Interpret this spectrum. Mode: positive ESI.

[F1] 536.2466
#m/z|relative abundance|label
83.049|205|C5H7O+
109.065|219|C7H9O+
119.085|187|C9H11+
147.080|211|C10H11O+
161.095|386|C11H13O+
189.090|196|C12H13O2+
203.070|218|C12H11O3+
217.085|260|C13H13O3+
261.074|783|C14H13O5+
279.085|388|C14H15O6+
423.178|212|C25H27O6+
437.196|375|
455.209|795|
465.190|256|C27H29O7+ (H9NO3 lost)
473.220|1000|
483.200|820|C27H31O8+ (2 H2O + NH3 lost)
501.216|999|
536.245|295|C27H38NO10+ (precursor)
-> Ion C27H38NO10+, likely [M+NH4]+ of C27H34O10; structure open. RT 5.6 min.
Ranked candidates for C27H34O10 [M+NH4]+: COC(=O)C(O)C1C2(C)CC3(O)C4C(OC56CC(=O)OC(c7ccoc7)C5(C)CCC(C13C)C46O)C2O (0.38) | COC(=O)C(O)C1C(C)(C)C(=O)C2(O)CC34OC2(O)C1(C)C3CCC1(C)C(c2ccoc2)OC(=O)CC14 (0.09) | none of these (0.53)

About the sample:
Source given for the study: environmental samples
Instrument: Q Exactive
Study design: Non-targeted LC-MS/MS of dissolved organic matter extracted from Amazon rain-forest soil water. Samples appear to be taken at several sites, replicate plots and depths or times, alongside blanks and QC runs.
Sample metadata: setting: Amazon rain-forest soil; material: soil dissolved organic matter; method: C18 reverse phase, positive mode, Q Exactive; extract: solid phase extraction (PPL), methanol
Title: Soil DOM
